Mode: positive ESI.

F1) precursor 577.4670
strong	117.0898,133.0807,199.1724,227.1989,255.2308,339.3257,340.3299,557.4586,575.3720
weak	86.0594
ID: Ion formula probably C32H65O8+. RT = 8.7 min.
Ranked candidates for C32H64O8 [M+H]+: CCCCCCCCCCCCCCCCCC(=O)OCCCCOCCOCCOCCOCCOCCO 0.10 | none of these 0.90

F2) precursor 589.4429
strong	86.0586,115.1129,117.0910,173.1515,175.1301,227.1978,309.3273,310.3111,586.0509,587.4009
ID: Ion formula probably C36H61O6+. This scan alone may not settle the call. Some main peaks are unassigned, so the spectrum may be mixed. RT = 8.7 min

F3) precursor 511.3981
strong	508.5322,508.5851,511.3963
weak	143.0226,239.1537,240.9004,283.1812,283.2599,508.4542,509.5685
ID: Ion formula probably C28H56NaO6+. This scan alone may not settle the call. RT = 8.7 min

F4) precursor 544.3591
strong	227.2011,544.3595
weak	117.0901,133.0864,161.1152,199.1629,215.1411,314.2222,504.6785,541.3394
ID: Low-mass fragments fit 133.0864 C6H13O3+. Often a marker: 133.0864 (polyethylene glycol unit); isomers are possible. RT = 8.7 min

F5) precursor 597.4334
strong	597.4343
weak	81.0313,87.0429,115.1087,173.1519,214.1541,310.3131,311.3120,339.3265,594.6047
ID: Ion formula C32H62NaO8+; adduct and structure open. Another ion of the same compound would help confirm this. RT = 8.8 min

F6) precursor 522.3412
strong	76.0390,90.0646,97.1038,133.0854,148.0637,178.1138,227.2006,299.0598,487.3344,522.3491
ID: Low-mass fragments fit 76.0390 C2H6NO2+. RT = 8.8 min

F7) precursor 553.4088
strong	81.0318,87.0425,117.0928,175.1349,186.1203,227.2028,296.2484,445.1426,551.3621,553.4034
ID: Ion formula probably C30H58NaO7+. Another ion of the same compound would help confirm this. RT = 8.8 min

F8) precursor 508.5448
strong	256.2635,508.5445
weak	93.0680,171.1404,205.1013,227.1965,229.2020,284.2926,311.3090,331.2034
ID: Ion formula probably C34H70NO+. RT = 8.9 min

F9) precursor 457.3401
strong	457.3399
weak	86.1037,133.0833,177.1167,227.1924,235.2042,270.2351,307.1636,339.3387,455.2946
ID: Ion formula probably C28H45N2O3+. This scan alone may not settle the call. RT = 8.9 min

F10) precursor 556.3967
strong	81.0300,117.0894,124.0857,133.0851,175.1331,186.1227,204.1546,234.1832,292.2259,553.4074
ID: Ion formula probably C34H54NO5+. This scan alone may not settle the call. Some main peaks are unassigned, so the spectrum may be mixed. RT = 8.9 min

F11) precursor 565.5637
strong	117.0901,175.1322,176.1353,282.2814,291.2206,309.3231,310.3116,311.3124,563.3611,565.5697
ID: Ion formula probably C36H73N2O2+. This scan alone may not settle the call. RT = 9.0 min

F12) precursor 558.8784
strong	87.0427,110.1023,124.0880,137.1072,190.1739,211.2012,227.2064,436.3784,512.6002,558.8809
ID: Low-mass fragments fit 137.1072 C8H13N2+. RT = 9.2 min

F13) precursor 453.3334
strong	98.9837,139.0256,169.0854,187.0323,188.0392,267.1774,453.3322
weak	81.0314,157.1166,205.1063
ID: Ion formula probably C30H45O3+. This scan alone may not settle the call. Some main peaks are unassigned, so the spectrum may be mixed. RT = 9.2 min

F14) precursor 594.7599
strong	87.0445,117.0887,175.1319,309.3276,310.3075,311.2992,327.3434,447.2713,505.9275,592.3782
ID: Low-mass fragments fit 87.0445 C4H7O2+. RT = 9.2 min

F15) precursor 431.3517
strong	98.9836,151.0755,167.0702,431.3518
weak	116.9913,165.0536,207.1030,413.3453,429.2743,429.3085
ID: Ion formula C28H47O3+; adduct and structure open. This scan alone may not settle the call. RT = 9.3 min

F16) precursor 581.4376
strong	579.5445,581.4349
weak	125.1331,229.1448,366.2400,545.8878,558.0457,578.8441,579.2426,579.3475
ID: Ion formula probably C32H62NaO7+. This scan alone may not settle the call. RT = 9.3 min

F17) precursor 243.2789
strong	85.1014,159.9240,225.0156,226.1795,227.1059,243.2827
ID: Low-mass fragments fit 85.1014 C6H13+. Ranked ion formulas (unconfirmed): C15H35N2+, score 0.13. RT = 9.3 min

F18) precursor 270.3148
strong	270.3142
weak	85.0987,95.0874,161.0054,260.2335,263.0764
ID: Ion formula C18H40N+; adduct and structure open. RT = 9.3 min

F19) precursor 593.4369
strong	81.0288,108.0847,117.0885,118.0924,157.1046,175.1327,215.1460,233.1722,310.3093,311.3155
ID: Ion formula probably C30H61N2O9+. This scan alone may not settle the call. RT = 9.4 min

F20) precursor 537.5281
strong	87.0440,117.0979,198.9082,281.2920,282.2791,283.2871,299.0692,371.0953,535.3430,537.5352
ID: Low-mass fragments fit 87.0440 C4H7O2+. RT = 9.4 min

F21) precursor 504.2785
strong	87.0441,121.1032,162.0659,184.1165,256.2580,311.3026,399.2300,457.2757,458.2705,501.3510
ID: Neutral losses: CH2O2 to 458.2705. Low-mass fragments fit 87.0441 C4H7O2+. RT = 9.4 min

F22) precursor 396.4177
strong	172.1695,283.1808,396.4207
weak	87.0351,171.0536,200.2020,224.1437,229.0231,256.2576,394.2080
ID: Ion formula probably C26H54NO+. This scan alone may not settle the call. RT = 9.4 min

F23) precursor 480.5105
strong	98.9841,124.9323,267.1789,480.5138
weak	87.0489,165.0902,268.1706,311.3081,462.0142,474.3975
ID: Ion formula probably C32H66NO+. This scan alone may not settle the call. RT = 9.7 min

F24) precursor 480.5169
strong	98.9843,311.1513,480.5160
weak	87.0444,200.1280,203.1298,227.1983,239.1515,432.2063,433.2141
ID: Ion formula probably C32H66NO+. This scan alone may not settle the call. RT = 9.7 min

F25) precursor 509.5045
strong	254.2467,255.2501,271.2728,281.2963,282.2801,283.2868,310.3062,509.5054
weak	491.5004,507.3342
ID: Ion formula probably C32H65N2O2+. This scan alone may not settle the call. RT = 9.7 min.
Ranked candidates for C32H64N2O2 [M+H]+: N-[2-(tetradecanoylamino)ethyl]hexadecanamide, CCCCCCCCCCCCCCCC(=O)NCCNC(=O)CCCCCCCCCCCCC 0.09 | N-[4-(tetradecanoylamino)butyl]tetradecanamide, CCCCCCCCCCCCCC(=O)NCCCCNC(=O)CCCCCCCCCCCCC 0.03 | none of these 0.88

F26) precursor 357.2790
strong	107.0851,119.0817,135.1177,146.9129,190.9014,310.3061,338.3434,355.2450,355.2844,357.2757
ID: Ion formula C24H37O2+; adduct and structure open. This scan alone may not settle the call. RT = 9.8 min

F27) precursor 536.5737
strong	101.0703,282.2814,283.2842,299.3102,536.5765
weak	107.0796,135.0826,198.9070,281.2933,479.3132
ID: Ion formula probably C36H74NO+. This scan alone may not settle the call. RT = 9.8 min

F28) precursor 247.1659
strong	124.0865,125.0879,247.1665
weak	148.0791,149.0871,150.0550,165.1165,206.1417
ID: Ion formula C12H19N6+; adduct and structure open. This scan alone may not settle the call. RT = 9.9 min

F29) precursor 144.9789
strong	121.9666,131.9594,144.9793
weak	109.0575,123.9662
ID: Likely inorganic or metal-containing ion. This scan alone may not settle the call. RT = 9.9 min

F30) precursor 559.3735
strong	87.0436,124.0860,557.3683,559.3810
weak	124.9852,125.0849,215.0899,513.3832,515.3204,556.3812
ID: Low-mass fragments fit 124.0860 C6H10N3+, 87.0436 C4H7O2+. RT = 9.9 min

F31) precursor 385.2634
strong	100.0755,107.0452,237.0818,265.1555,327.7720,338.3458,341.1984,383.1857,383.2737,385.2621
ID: Ion formula C27H33N2+; adduct and structure open. Some main peaks are unassigned, so the spectrum may be mixed. RT = 10.0 min

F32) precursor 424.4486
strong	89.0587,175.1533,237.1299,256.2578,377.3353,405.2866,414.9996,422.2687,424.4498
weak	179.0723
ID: Ion formula probably C28H58NO+. This scan alone may not settle the call. RT = 10.0 min

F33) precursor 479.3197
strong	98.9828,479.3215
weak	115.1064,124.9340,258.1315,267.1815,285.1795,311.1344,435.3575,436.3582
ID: Ion formula probably C28H47O4S+. This scan alone may not settle the call. RT = 10.1 min

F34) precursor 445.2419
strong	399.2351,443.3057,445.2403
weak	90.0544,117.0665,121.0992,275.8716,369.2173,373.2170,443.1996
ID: Neutral losses: CH2O2 to 399.2351. Low-mass fragments fit 90.0544 C3H8NO2+. RT = 10.1 min

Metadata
Organism: Homo sapiens
MS platform: maXis
Study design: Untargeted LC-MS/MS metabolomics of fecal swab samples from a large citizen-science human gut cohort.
Clinical group: healthy
Extract: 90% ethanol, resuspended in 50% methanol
Material: feces
Project: AmericanGut3K dataset
Accession: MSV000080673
